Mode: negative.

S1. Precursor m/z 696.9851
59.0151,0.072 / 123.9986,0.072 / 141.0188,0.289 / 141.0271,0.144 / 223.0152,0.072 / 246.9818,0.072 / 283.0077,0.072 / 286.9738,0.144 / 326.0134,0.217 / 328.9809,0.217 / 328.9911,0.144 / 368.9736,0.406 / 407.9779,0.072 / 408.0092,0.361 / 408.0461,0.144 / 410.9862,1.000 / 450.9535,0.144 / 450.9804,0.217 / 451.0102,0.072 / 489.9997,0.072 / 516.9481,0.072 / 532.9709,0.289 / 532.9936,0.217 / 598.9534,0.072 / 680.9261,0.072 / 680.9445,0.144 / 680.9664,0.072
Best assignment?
Reads as inorganic or metal-containing ion. A better scan would help confirm this. (p = 0.73). RT 320 s.

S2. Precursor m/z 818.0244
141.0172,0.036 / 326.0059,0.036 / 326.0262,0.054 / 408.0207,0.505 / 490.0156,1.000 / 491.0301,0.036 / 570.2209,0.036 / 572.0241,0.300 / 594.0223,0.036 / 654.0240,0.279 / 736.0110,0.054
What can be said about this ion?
Reads as salt cluster ion (C18H29NO22Na9-). (p = 0.59). RT 321 s.

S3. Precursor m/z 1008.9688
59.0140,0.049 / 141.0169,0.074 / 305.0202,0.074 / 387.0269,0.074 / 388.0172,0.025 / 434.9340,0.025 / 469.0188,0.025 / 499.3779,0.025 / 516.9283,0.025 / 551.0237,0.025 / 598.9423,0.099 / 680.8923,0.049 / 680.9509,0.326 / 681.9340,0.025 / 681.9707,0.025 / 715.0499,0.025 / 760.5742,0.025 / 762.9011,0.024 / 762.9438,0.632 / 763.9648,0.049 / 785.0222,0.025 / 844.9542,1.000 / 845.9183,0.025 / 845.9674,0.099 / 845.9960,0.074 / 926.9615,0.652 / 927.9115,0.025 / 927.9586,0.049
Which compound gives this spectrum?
Reads as salt cluster ion (C22H36O26PNa8K2-). A better scan would help confirm this. (p = 0.88) The spectrum may be mixed. RT 323 s.

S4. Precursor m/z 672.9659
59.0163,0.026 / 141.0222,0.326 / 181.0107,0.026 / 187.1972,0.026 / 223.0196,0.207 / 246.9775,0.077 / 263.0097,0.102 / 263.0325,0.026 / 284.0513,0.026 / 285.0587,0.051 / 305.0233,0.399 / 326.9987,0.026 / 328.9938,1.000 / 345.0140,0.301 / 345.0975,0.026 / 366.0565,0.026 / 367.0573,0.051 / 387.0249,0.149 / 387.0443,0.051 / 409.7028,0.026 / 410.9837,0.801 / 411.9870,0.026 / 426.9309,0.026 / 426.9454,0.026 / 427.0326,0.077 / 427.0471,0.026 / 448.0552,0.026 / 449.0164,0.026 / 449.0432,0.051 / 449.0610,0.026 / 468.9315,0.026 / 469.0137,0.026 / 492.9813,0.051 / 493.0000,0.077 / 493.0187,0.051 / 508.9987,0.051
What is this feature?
Reads as salt cluster ion (C12H20N2O19Na6K-). A better scan would help confirm this. (p = 0.71). RT 324 s.

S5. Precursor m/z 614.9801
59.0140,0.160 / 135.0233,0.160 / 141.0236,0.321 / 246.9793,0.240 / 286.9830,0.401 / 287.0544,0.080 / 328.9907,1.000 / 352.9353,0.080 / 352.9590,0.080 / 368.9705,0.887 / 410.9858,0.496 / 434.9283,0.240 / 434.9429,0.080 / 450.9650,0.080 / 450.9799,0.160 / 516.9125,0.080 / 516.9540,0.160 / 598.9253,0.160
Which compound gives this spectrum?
Reads as inorganic or metal-containing ion. (p = 0.65). RT 325 s.

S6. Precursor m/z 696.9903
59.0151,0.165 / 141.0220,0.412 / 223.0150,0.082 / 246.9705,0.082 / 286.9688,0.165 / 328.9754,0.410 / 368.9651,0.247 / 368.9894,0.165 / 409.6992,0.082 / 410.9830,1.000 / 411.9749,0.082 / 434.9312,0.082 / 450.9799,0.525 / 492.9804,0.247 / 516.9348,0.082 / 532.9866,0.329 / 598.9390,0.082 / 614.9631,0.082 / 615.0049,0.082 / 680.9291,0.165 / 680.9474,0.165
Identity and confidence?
Reads as inorganic or metal-containing ion. A better scan would help confirm this. (p = 0.78). RT 326 s.

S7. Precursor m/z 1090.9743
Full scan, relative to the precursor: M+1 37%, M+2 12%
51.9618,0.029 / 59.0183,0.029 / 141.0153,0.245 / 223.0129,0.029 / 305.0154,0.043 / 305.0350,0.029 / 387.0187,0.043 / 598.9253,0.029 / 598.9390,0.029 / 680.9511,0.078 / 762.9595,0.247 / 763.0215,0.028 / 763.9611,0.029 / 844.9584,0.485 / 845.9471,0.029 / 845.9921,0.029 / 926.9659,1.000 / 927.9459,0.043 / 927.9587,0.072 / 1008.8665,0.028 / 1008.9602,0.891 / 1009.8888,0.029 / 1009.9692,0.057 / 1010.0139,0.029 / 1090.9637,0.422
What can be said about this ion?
Reads as salt cluster ion (C24H39O28PNa9K2-). A better scan would help confirm this. (p = 0.88). RT 326 s.

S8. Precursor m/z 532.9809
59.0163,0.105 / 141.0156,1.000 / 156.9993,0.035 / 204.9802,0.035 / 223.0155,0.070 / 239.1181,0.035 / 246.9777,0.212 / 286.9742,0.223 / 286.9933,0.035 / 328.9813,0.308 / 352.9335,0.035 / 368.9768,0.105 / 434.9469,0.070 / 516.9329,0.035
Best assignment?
Reads as inorganic or metal-containing ion. A better scan would help confirm this. (p = 0.78). RT 326 s.

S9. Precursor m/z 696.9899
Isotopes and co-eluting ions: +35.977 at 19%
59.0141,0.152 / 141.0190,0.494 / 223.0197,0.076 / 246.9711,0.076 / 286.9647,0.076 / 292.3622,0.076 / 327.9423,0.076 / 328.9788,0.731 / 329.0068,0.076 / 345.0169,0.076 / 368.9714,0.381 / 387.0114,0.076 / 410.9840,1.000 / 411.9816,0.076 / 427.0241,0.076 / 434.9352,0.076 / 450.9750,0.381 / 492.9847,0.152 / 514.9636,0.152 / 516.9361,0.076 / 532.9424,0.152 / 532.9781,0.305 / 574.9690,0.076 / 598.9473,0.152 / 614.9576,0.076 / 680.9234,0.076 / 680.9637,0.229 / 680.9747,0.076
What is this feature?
Reads as inorganic or metal-containing ion. A better scan would help confirm this. (p = 0.78). RT 327 s.

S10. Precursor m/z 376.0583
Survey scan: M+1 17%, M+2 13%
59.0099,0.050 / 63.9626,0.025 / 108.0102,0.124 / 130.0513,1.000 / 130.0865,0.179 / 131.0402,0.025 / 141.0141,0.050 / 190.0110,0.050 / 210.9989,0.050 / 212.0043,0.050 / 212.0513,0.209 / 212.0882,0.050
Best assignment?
Formula: undetermined. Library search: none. RT 329 s.

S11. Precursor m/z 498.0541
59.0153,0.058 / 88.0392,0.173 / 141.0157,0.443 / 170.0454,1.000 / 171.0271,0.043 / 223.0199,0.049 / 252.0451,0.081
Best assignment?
By mass alone: 88.0392 C3H6NO2-, 59.0153 C2H3O2-. Formula: undetermined. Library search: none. RT 329 s.

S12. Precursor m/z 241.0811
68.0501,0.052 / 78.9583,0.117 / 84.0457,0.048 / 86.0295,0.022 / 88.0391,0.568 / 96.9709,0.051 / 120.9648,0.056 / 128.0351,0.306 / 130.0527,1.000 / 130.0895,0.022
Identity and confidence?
By mass alone: 88.0391 C3H6NO2-. Ranked ion formulas (unconfirmed): C10H13N2O5-, score 0.26. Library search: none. RT 331 s.

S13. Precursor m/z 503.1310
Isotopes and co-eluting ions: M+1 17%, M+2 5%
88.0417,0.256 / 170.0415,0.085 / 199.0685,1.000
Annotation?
By mass alone: 88.0417 C3H6NO2-. Formula: undetermined. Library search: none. RT 331 s.

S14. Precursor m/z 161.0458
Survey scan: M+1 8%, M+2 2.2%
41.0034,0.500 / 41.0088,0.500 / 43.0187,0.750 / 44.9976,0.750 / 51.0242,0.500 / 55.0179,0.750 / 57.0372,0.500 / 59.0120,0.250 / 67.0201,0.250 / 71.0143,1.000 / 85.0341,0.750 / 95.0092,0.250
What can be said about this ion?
Likely formula C6H10O5 ([M-H]-, ion C6H9O5-). (p = 0.74). RT 332 s.
Peaks:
  41.0034: C2HO-
  43.0187: C2H3O-
  44.9976: CHO2-
  51.0242: C4H3-
  55.0179: C3H3O-
  67.0201: C4H3O-
  71.0143: C3H3O2-
Structure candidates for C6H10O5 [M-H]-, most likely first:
  2-(hydroxymethyl)-3,6-dihydro-2H-pyran-3,5,6-triol, OCC1OC(O)C(O)=CC1O (0.24)
  3,6-anhydro-galactose, OC1OC2COC(C1O)C2O (0.10)
  1,6-anhydro-b-glucose, OC1C2COC(O2)C(O)C1O (0.08)
  other (0.58)

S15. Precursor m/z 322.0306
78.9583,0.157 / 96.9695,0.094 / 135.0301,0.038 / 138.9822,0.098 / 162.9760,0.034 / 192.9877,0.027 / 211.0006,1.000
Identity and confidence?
Ranked ion formulas (unconfirmed): C14H10FNO5P-, score 0.47. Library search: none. RT 332 s.

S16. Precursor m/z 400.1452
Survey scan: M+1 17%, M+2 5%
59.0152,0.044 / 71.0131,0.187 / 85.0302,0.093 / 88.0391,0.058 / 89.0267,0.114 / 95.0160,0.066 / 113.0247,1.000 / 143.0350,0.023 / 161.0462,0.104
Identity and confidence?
By mass alone: 113.0247 C5H5O3-, 88.0391 C3H6NO2-, 85.0302 C4H5O2-, 71.0131 C3H3O2-. Often a marker: 113.0247 (hexuronic acid or hexose fragment); isomers are possible. Ranked ion formulas (unconfirmed): C18H26NO7S-, score 0.18. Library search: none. RT 332 s.

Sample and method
Organism: Homo sapiens
Instrument: ABI Sciex 6600 TripleTOF
Sample: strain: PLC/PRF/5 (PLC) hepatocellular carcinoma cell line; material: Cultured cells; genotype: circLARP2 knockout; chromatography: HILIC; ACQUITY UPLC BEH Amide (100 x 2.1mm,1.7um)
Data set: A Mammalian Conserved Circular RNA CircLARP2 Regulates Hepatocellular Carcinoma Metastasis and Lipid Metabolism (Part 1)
